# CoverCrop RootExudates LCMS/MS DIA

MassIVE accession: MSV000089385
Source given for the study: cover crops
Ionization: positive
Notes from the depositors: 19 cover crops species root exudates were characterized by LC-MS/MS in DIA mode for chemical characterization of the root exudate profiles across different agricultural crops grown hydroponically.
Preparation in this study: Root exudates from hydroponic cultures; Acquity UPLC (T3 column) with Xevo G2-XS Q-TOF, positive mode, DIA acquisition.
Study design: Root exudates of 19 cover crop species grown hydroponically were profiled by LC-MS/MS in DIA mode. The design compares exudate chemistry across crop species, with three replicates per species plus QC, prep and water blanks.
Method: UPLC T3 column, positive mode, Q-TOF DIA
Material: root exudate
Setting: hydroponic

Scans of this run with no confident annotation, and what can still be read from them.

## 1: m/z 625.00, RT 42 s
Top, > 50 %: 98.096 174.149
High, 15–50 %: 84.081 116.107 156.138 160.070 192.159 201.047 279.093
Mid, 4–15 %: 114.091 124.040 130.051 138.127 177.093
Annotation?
Reads as inorganic or metal-containing ion. This scan alone may not settle the call. (p = 0.78)

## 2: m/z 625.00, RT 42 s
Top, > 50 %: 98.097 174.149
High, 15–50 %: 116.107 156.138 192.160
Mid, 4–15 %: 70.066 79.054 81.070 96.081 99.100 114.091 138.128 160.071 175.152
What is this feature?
Reads as inorganic or metal-containing ion. This scan alone may not settle the call. (p = 0.78)

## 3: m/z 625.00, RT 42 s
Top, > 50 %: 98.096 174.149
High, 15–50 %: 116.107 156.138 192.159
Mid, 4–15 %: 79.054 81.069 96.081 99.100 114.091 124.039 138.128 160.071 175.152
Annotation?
Reads as inorganic or metal-containing ion. This scan alone may not settle the call. (p = 0.78)

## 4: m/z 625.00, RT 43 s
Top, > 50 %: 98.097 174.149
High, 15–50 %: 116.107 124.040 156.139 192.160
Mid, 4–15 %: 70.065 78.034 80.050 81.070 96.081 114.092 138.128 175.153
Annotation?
Reads as inorganic or metal-containing ion. This scan alone may not settle the call. (p = 0.78)

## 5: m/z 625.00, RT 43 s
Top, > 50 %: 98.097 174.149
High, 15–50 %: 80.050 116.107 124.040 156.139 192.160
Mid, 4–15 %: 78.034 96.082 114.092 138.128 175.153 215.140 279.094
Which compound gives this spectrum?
Reads as inorganic or metal-containing ion. This scan alone may not settle the call. (p = 0.78)

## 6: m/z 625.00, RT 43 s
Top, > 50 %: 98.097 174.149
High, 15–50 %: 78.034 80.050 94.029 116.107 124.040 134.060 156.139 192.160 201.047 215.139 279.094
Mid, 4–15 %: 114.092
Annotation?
Reads as inorganic or metal-containing ion. This scan alone may not settle the call. (p = 0.78)

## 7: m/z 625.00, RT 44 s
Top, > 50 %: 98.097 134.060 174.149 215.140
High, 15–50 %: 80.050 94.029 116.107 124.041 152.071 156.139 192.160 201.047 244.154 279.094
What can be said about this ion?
Reads as inorganic or metal-containing ion. This scan alone may not settle the call. (p = 0.78)

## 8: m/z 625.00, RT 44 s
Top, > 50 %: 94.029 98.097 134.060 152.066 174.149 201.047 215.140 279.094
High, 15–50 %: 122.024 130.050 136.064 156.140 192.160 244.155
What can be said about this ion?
Reads as inorganic or metal-containing ion. This scan alone may not settle the call. (p = 0.78)

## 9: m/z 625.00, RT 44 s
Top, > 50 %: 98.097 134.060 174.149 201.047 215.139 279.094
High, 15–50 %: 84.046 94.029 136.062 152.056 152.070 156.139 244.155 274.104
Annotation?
Reads as inorganic or metal-containing ion. This scan alone may not settle the call. (p = 0.78)

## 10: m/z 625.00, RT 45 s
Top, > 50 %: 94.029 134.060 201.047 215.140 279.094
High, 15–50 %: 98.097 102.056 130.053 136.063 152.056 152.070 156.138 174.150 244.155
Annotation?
Reads as inorganic or metal-containing ion. This scan alone may not settle the call. (p = 0.78)

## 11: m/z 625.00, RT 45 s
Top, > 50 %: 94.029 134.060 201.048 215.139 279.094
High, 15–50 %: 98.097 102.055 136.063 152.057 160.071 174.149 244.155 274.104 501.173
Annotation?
Reads as inorganic or metal-containing ion. This scan alone may not settle the call. (p = 0.78)

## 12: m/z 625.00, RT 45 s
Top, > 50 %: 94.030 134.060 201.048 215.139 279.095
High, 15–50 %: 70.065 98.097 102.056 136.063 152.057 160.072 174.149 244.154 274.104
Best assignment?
Reads as inorganic or metal-containing ion. This scan alone may not settle the call. (p = 0.78)

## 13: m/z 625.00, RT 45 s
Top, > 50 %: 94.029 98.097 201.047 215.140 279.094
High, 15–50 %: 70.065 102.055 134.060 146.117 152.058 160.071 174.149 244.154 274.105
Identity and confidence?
Reads as inorganic or metal-containing ion. This scan alone may not settle the call. (p = 0.78)

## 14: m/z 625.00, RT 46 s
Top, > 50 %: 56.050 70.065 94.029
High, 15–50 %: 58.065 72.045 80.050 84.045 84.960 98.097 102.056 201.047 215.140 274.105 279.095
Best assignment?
Reads as inorganic or metal-containing ion. This scan alone may not settle the call. (p = 0.78)

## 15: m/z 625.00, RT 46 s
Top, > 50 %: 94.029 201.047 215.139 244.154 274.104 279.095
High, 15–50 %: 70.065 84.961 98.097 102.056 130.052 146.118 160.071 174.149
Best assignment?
Reads as inorganic or metal-containing ion. This scan alone may not settle the call. (p = 0.78)

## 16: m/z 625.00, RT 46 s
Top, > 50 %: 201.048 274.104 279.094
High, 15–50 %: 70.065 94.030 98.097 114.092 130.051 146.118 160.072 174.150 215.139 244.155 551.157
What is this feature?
Reads as inorganic or metal-containing ion. This scan alone may not settle the call. (p = 0.78)

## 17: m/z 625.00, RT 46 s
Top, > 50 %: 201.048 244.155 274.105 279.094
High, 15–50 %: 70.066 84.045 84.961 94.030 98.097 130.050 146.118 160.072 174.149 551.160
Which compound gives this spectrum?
Reads as inorganic or metal-containing ion. This scan alone may not settle the call. (p = 0.78)

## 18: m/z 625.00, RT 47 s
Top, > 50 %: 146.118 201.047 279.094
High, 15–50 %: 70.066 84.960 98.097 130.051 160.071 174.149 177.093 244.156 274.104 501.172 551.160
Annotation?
Reads as inorganic or metal-containing ion. This scan alone may not settle the call. (p = 0.78)

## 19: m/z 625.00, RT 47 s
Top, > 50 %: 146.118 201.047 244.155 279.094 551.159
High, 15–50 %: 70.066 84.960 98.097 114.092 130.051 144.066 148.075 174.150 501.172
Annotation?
Reads as inorganic or metal-containing ion. This scan alone may not settle the call. (p = 0.78)

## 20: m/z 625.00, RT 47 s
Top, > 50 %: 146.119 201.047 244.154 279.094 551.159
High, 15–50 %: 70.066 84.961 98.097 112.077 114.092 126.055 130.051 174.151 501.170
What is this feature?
Reads as inorganic or metal-containing ion. This scan alone may not settle the call. (p = 0.78)

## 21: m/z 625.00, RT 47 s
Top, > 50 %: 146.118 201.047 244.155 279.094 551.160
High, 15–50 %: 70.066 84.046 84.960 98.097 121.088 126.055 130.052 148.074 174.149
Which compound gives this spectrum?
Reads as inorganic or metal-containing ion. This scan alone may not settle the call. (p = 0.78)

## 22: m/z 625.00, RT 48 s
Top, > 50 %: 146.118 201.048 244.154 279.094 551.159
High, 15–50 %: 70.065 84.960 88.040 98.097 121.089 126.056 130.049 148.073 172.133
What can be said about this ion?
Reads as inorganic or metal-containing ion. This scan alone may not settle the call. (p = 0.78)

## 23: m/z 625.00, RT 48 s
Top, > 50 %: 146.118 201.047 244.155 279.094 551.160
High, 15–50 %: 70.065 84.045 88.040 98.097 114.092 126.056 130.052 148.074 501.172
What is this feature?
Reads as inorganic or metal-containing ion. This scan alone may not settle the call. (p = 0.78)

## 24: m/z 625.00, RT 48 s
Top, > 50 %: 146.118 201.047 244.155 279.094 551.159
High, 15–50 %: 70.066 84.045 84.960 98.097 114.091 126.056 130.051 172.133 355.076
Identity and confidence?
Reads as inorganic or metal-containing ion. This scan alone may not settle the call. (p = 0.78)

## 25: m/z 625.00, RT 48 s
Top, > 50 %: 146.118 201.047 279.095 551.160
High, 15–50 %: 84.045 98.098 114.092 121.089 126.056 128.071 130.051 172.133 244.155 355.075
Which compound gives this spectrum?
Reads as inorganic or metal-containing ion. This scan alone may not settle the call. (p = 0.78)

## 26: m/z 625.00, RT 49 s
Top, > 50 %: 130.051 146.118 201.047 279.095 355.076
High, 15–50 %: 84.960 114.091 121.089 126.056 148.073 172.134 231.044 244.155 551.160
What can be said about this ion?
Reads as inorganic or metal-containing ion. This scan alone may not settle the call. (p = 0.78)

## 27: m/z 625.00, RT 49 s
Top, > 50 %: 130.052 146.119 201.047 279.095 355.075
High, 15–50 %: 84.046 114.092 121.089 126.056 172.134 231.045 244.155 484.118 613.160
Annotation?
Reads as inorganic or metal-containing ion. This scan alone may not settle the call. (p = 0.78)

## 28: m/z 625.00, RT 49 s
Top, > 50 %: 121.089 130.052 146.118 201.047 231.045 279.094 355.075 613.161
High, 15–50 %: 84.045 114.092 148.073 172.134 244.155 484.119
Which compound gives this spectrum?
Reads as inorganic or metal-containing ion. This scan alone may not settle the call. (p = 0.78)

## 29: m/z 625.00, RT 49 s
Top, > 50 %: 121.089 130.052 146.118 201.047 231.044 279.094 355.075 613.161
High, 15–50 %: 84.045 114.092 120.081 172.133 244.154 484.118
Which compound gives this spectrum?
Reads as inorganic or metal-containing ion. This scan alone may not settle the call. (p = 0.78)
